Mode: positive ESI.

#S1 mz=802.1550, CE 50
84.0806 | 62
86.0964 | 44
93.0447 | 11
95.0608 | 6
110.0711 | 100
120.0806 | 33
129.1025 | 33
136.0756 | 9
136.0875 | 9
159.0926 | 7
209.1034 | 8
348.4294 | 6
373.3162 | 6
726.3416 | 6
Fragments with one fitting formula: 136.0756 C8H10NO+, 129.1025 C6H13N2O+, 120.0806 C8H10N+, 110.0711 C5H8N3+, 93.0447 C5H5N2+, 86.0964 C5H12N+, 84.0806 C5H10N+. The spectrum may be mixed. RT 17.1 min.

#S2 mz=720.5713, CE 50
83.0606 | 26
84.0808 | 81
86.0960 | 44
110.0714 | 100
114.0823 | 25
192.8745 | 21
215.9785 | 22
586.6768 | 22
Fragments with one fitting formula: 110.0714 C5H8N3+, 86.0960 C5H12N+, 84.0808 C5H10N+, 83.0606 C4H7N2+. The spectrum may be mixed. RT 17.1 min.

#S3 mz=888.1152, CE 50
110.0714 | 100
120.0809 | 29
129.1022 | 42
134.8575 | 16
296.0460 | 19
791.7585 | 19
Fragments with one fitting formula: 129.1022 C6H13N2O+, 120.0809 C8H10N+, 110.0714 C5H8N3+. The spectrum may be mixed. RT 17.1 min.

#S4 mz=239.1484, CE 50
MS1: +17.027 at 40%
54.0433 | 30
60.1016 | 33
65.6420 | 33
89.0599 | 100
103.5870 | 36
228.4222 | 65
The ion is C10H23O6+. This scan alone may not settle the call. Some main peaks are unassigned, so the spectrum may be mixed. RT 17.1 min.

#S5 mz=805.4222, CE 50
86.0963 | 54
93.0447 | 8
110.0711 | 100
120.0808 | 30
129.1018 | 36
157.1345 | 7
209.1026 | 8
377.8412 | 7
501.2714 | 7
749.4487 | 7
Fragments with one fitting formula: 129.1018 C6H13N2O+, 120.0808 C8H10N+, 110.0711 C5H8N3+, 93.0447 C5H5N2+, 86.0963 C5H12N+. The spectrum may be mixed. RT 17.1 min.

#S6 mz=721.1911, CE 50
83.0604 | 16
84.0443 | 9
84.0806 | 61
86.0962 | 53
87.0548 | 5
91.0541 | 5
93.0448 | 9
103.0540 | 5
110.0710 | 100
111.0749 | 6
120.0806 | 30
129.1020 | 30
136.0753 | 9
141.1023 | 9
Fragments with one fitting formula: 141.1023 C7H13N2O+, 136.0753 C8H10NO+, 129.1020 C6H13N2O+, 120.0806 C8H10N+, 110.0710 C5H8N3+, 103.0540 C8H7+, 93.0448 C5H5N2+, 91.0541 C7H7+, 87.0548 C3H7N2O+, 86.0962 C5H12N+, 84.0806 C5H10N+, 84.0443 C4H6NO+, 83.0604 C4H7N2+. Formula candidates: C22H38N6O19P+, score 0.09. The spectrum may be mixed. RT 17.1 min.

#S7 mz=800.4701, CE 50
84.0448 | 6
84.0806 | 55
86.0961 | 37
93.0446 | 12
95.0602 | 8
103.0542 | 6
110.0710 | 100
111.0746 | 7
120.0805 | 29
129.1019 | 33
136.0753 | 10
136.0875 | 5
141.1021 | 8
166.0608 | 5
Fragments with one fitting formula: 141.1021 C7H13N2O+, 136.0753 C8H10NO+, 129.1019 C6H13N2O+, 120.0805 C8H10N+, 110.0710 C5H8N3+, 103.0542 C8H7+, 95.0602 C5H7N2+, 93.0446 C5H5N2+, 86.0961 C5H12N+, 84.0806 C5H10N+. The spectrum may be mixed. RT 17.1 min.

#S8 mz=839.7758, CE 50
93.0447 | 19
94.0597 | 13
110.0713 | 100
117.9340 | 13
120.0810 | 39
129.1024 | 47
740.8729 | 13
Fragments with one fitting formula: 129.1024 C6H13N2O+, 120.0810 C8H10N+, 110.0713 C5H8N3+, 93.0447 C5H5N2+. The spectrum may be mixed. RT 17.1 min.

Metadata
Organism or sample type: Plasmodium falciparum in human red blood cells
Instrument: Thermo Orbitrap Exploris 240
Strain: PfD7-GFP
Time: 12 h
Material: red blood cells
Treatment: vehicle (DMSO)
Health: infected
Sample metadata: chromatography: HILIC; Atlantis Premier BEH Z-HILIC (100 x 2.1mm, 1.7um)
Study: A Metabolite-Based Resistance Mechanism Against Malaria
